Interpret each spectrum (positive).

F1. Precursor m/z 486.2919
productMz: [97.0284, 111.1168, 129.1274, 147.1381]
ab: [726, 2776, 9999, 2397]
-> C21H44NO11+; most likely C21H40O11 as [M+NH4]+. No structure assigned. Observed at 126 s.

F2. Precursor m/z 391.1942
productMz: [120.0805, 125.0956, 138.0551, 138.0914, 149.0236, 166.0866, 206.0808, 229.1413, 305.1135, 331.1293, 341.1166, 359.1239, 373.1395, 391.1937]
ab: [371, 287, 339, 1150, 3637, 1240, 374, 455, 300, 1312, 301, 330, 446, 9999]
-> Precursor loses C6H10O5 to 229.1413. By mass alone: 166.0866 C9H12NO2+, 138.0914 C8H12NO+, 138.0551 C7H8NO2+, 120.0805 C8H10N+. Observed at 128 s.

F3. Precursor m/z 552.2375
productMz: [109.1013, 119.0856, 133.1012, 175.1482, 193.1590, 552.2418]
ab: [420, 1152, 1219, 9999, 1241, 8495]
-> By mass alone: 133.1012 C10H13+, 119.0856 C9H11+. Tentative formulas, best first: C34H34NO6+ (100% of fragment height). Observed at 128 s.

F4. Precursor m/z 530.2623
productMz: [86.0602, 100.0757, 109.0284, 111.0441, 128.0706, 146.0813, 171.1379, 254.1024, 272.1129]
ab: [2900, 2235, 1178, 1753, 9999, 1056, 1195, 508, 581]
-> Tentative composition C26H36N5O7+. Observed at 129 s.

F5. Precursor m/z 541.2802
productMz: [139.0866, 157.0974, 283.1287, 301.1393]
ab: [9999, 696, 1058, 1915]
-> By mass alone: 157.0974 C7H13N2O2+, 139.0866 C7H11N2O+. Observed at 129 s.

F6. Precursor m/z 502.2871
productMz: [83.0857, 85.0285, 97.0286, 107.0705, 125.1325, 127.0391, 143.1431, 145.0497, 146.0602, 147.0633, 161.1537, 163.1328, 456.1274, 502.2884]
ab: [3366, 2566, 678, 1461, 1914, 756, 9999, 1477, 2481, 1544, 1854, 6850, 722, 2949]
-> Tentative composition C21H44NO12+. Observed at 130 s.

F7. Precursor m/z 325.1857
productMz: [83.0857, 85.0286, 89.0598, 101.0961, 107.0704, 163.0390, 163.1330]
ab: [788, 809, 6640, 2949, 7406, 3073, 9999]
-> Precursor loses C6H10O5 to 163.1330. [M+H]+ of C14H28O8; probably CCCCOCCOCCOC1OC(CO)C(O)C(O)C1O or a near isomer. Likely class: Organooxygen compounds. Observed at 133 s.
Candidates for C14H28O8 [M+H]+, with the chance of each: 0.72 CCCCOCCOCCOC1OC(CO)C(O)C(O)C1O | 0.28 other

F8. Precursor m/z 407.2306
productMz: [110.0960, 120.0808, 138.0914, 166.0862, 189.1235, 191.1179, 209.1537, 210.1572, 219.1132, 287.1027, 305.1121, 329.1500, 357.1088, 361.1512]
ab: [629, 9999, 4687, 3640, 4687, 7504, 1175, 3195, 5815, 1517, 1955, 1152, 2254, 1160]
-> By mass alone: 138.0914 C8H12NO+, 120.0808 C8H10N+, 110.0960 C7H12N+. Observed at 133 s.

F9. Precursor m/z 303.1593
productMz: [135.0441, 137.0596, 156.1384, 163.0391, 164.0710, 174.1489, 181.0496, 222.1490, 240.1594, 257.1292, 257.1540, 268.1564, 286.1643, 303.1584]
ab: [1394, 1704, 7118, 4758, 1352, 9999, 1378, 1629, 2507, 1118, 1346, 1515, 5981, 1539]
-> Precursor loses CH2O2 to 257.1540. Tentative composition C18H23O4+. Much of the strong signal is not assigned to this ion. Observed at 136 s.

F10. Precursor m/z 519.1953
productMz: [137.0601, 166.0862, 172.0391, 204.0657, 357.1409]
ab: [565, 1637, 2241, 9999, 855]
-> By mass alone: 137.0601 C8H9O2+. Tentative formulas, best first: C29H31N2O5S+ (92% of fragment height); C23H32N2NaO10+ (88% of fragment height). Observed at 139 s.

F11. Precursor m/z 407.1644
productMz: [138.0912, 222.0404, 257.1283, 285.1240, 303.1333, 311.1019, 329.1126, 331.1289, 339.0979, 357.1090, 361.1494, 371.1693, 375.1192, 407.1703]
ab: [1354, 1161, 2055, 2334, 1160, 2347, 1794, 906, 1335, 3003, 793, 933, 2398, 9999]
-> By mass alone: 138.0912 C8H12NO+. Observed at 140 s.

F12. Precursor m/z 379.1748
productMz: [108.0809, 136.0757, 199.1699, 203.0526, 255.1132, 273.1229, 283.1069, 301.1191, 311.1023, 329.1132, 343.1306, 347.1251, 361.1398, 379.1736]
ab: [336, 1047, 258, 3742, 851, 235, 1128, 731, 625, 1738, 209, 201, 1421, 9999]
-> By mass alone: 136.0757 C8H10NO+, 108.0809 C7H10N+. Observed at 141 s.

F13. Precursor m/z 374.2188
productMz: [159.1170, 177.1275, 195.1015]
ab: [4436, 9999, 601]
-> Tentative composition C18H32NO7+. Observed at 141 s.

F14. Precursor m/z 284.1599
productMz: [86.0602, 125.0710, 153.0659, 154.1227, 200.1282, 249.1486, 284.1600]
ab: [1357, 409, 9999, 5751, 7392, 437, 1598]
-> By mass alone: 154.1227 C9H16NO+, 153.0659 C7H9N2O2+, 86.0602 C4H8NO+. Tentative formulas, best first: C13H22N3O4+ (80% of fragment height). If right, neutral C13H21N3O4, [M+H]+. Observed at 142 s.

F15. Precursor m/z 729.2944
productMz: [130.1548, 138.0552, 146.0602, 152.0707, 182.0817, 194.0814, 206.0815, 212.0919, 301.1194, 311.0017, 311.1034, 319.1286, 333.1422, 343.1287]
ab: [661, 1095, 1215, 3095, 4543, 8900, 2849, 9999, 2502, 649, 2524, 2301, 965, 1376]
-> By mass alone: 152.0707 C8H10NO2+, 138.0552 C7H8NO2+. Observed at 143 s.

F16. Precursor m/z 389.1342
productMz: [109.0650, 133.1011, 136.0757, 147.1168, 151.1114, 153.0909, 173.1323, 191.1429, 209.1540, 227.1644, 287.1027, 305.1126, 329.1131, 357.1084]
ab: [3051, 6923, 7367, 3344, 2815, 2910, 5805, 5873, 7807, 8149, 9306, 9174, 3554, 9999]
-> Precursor loses CH4O to 357.1084, C2H4O2 to 329.1131. C19H21N2O7+; most likely C19H20N2O7 as [M+H]+. No structure assigned. A better scan would help confirm this. Observed at 144 s.

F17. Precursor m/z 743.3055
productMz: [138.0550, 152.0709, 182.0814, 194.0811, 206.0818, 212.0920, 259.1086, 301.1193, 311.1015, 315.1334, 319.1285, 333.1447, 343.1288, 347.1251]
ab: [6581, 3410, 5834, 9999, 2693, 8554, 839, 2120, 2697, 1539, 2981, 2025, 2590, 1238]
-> By mass alone: 152.0709 C8H10NO2+, 138.0550 C7H8NO2+. Observed at 144 s.

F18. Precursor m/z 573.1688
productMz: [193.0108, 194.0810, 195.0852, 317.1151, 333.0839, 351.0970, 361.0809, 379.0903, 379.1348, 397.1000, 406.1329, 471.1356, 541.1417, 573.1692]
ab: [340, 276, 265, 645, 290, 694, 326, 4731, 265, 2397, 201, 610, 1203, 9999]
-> Precursor loses CH4O to 541.1417. C25H30N2NaO12+; most likely C25H30N2O12 as [M+Na]+. No structure assigned. Another ion of the same compound would help confirm this. Observed at 144 s.

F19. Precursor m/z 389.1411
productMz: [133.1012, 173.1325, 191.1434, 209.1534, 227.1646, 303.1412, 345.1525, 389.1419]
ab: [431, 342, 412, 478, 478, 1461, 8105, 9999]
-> Precursor loses C3H2O3 to 303.1412. Tentative composition C15H26NaO10+. Observed at 145 s.

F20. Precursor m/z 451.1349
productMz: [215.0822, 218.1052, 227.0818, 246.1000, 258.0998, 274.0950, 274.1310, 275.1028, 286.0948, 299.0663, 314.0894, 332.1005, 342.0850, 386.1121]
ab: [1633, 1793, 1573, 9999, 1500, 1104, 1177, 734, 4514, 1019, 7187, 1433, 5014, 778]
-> Tentative formulas, best first: C20H23N2O10+ (97% of fragment height). If right, neutral C20H22N2O10, [M+H]+. Observed at 146 s.

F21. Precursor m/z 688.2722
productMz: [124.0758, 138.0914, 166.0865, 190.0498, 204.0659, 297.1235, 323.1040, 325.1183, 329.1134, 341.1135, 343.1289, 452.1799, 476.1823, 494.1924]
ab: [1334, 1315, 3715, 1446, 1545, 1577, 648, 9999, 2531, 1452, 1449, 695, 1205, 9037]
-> C33H42N3O13+; most likely C33H41N3O13 as [M+H]+. No structure assigned. Observed at 147 s.

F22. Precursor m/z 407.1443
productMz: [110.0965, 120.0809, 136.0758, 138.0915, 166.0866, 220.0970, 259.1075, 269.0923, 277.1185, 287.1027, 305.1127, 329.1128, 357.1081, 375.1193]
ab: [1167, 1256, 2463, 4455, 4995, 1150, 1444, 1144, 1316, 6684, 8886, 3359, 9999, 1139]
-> By mass alone: 166.0866 C9H12NO2+, 138.0915 C8H12NO+, 136.0758 C8H10NO+, 120.0809 C8H10N+, 110.0965 C7H12N+. Tentative formulas, best first: C19H23N2O8+ (98% of fragment height). If right, neutral C19H22N2O8, [M+H]+. Observed at 148 s.

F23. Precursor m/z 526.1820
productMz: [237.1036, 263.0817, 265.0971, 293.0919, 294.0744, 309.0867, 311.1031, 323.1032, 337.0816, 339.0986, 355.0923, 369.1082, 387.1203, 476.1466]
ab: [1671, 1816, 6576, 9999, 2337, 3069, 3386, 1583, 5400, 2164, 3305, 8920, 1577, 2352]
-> Precursor loses C8H13NO5 to 323.1032. Tentative formulas, best first: C26H28N3O9+ (93% of fragment height). Observed at 149 s.

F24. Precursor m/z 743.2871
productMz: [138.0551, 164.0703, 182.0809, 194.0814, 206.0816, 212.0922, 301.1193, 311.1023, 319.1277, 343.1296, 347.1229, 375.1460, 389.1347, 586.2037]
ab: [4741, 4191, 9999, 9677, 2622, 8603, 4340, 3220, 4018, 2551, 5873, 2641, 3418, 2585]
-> By mass alone: 138.0551 C7H8NO2+. Tentative formulas, best first: C33H47N2O17+ (100% of fragment height). Observed at 151 s.

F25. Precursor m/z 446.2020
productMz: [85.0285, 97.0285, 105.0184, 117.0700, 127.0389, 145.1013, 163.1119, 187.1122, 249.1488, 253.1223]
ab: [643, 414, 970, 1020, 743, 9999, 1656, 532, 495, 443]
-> Tentative composition C20H32NO10+. Observed at 152 s.

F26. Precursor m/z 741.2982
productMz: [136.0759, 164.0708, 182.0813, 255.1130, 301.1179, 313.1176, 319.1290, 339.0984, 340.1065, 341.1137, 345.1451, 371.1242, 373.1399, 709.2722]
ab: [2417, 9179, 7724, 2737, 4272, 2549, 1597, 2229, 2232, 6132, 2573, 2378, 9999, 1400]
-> Precursor loses CH4O to 709.2722. By mass alone: 136.0759 C8H10NO+. Observed at 152 s.

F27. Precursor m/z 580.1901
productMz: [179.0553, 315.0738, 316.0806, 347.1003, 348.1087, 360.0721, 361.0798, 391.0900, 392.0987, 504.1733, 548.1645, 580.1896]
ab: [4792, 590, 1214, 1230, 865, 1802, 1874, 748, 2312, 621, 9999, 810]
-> Precursor loses CH4O to 548.1645. Tentative formulas, best first: C27H31N3NaO10+ (91% of fragment height). Observed at 152 s.

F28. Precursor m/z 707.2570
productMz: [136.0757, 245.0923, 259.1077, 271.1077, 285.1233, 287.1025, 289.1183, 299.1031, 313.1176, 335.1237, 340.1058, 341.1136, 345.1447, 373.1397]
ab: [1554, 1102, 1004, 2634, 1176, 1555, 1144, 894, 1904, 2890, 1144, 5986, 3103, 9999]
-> Tentative composition C35H39N4O12+. Observed at 154 s.

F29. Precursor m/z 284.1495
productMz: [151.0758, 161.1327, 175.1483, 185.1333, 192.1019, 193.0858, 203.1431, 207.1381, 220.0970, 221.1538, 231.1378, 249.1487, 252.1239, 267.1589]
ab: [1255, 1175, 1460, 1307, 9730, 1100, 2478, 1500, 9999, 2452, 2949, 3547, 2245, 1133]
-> Precursor loses CH4O to 252.1239, C3H9NO2 to 193.0858. C14H22NO5+; most likely C14H21NO5 as [M+H]+. No structure assigned. Observed at 155 s.

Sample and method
Source: Cucumis melo
Acquired on: Q Exactive
Treatment: uninoculated control
Material: leaf 5
Title: bacterized plants
